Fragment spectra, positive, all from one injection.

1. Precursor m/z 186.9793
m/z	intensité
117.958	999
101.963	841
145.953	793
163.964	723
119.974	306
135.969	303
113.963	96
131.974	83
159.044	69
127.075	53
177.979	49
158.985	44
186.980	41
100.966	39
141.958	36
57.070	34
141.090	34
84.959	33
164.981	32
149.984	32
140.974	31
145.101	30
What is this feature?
Reads as inorganic or metal-containing ion. Retention time: 11.8 min.

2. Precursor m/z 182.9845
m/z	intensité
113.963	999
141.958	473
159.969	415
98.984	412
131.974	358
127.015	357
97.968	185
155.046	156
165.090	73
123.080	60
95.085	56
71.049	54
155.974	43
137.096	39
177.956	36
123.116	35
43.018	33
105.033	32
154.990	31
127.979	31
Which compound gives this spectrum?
Probably not a sample metabolite as such: iron adduct ion, FeC5H7N2O2+. Retention time: 11.8 min.

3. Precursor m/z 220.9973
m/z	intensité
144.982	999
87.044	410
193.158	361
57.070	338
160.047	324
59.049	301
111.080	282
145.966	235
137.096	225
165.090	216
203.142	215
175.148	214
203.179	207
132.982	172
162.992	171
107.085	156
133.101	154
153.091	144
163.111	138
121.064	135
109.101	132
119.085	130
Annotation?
Neutral losses: C2H5NO2 to 145.966. Retention time: 11.8 min.

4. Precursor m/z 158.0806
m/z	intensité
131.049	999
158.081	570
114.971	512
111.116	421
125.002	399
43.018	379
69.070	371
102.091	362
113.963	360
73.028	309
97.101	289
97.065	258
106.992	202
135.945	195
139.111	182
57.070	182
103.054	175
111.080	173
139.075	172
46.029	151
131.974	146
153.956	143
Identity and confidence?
Best ion formula, uncertain: C7H12NO3+. The call may need more than this one scan. Retention time: 11.8 min.

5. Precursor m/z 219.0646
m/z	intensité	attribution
159.044	999	C10H7O2+ (C2H4O2 lost)
141.000	146
201.163	101
161.132	97
160.047	72
95.049	70	C6H7O+ (C6H4O3 lost)
159.116	57
105.044	52
172.942	42
145.101	40
69.070	34
105.069	33
121.101	33
109.101	31
119.085	31
175.148	30
What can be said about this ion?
Best ion formula, uncertain: C12H11O4+. Retention time: 11.9 min.

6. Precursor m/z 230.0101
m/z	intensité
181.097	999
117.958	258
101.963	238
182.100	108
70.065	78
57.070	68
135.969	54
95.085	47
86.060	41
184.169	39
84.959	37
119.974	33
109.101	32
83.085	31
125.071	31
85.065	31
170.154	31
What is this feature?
No annotation. Retention time: 11.9 min.

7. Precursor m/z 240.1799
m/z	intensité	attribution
177.091	999
91.054	857	C7H7+ (C3H19NO5 lost)
89.059	817	C4H9O2+ (C6H17NO3 lost)
195.122	741	C8H19O5+ (C2H7N lost)
73.028	640	C3H5O2+ (C7H21NO3 lost)
133.086	459
71.049	94	C4H7O+ (C6H19NO4 lost)
57.070	81	C4H9+ (C6H17NO5 lost)
177.111	77	C8H17O4+ (C2H9NO lost)
178.094	71
109.101	69	C8H13+ (C2H13NO5 lost)
99.044	68	C5H7O2+ (C5H19NO3 lost)
121.101	66	C9H13+ (CH13NO5 lost)
107.070	64	C4H11O3+ (C6H15NO2 lost)
125.096	59	C8H13O+ (C2H13NO4 lost)
151.096	56	C6H15O4+ (C4H11NO lost)
223.132	54
69.070	54	C5H9+ (C5H17NO5 lost)
59.049	53	C3H7O+ (C7H19NO4 lost)
216.969	51
163.112	51
81.070	51	C6H9+ (C4H17NO5 lost)
What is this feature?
Likely formula C10H22O5 ([M+NH4]+, ion C10H26NO5+). Retention time: 11.9 min.

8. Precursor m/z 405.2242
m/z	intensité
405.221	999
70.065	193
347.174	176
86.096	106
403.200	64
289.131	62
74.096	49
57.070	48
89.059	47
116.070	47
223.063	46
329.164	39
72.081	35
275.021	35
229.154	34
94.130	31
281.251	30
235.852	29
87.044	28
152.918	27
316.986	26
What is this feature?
Low-mass fragments fit 116.070 C5H10NO2+, 89.059 C4H9O2+, 87.044 C4H7O2+, 86.096 C5H12N+, 74.096 C4H12N+, 72.081 C4H10N+, 70.065 C4H8N+, 57.070 C4H9+. Often a marker: 89.059 (polyethylene glycol unit), 86.096 (leucine or isoleucine immonium), 70.065 (proline immonium); isomers are possible. Retention time: 11.9 min.

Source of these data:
Species: Archangium primigenium
Acquired on: Orbitrap Fusion
Method: Orbitrap Fusion
Data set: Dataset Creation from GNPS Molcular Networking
Keywords: Archangium
Repository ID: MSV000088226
